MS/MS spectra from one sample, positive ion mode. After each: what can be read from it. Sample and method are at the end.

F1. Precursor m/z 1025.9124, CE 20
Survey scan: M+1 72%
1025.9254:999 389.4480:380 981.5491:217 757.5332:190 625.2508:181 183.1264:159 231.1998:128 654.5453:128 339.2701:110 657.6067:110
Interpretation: The ion is C65H121N2O6+. Another ion of the same compound would help confirm this. tR 618 s.

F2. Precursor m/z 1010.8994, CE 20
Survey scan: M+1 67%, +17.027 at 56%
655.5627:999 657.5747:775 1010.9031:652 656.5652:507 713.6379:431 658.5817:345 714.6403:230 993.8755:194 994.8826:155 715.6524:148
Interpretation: Tentative composition C65H118NO6+. The selected precursor is its M+2 isotope peak. tR 618 s.

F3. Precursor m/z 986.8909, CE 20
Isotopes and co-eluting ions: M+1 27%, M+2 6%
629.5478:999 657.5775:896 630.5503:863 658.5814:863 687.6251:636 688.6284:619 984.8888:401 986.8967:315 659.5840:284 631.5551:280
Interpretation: The ion is C63H118NO6+. The selected precursor is its M+2 isotope peak. tR 618 s.

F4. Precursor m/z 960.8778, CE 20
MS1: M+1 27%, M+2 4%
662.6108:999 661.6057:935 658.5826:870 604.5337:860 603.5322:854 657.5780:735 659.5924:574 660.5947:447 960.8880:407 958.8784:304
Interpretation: The ion is C61H116NO6+. The selected precursor is its M+2 isotope peak. tR 618 s.

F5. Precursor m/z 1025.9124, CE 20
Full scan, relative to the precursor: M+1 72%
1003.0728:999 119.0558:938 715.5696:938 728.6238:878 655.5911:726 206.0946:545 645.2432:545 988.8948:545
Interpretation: The ion is C65H121N2O6+. Another ion of the same compound would help confirm this. tR 619 s.

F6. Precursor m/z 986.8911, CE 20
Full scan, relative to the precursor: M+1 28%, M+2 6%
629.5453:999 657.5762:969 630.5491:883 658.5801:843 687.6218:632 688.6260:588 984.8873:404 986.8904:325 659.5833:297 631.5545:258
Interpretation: Tentative composition C63H118NO6+. The selected precursor is its M+2 isotope peak. tR 619 s.

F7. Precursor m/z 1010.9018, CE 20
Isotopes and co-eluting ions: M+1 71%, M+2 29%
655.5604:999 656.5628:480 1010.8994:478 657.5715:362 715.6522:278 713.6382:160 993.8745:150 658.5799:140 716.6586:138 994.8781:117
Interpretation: The ion is C65H120NO6+. tR 619 s.

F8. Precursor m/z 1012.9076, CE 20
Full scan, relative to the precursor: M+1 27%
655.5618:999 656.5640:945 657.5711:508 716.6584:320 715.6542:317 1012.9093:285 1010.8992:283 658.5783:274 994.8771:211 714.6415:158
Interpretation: Tentative composition C65H120NO6+. Class: Glycerolipids. The selected precursor is its M+2 isotope peak. Estimated probability 0.90. tR 620 s.

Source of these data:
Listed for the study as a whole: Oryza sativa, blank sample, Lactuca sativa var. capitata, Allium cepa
Acquired on: Waters Xevo G2 Q-Tof
Sample: organism: Brassica napus; tissue: seed
Project: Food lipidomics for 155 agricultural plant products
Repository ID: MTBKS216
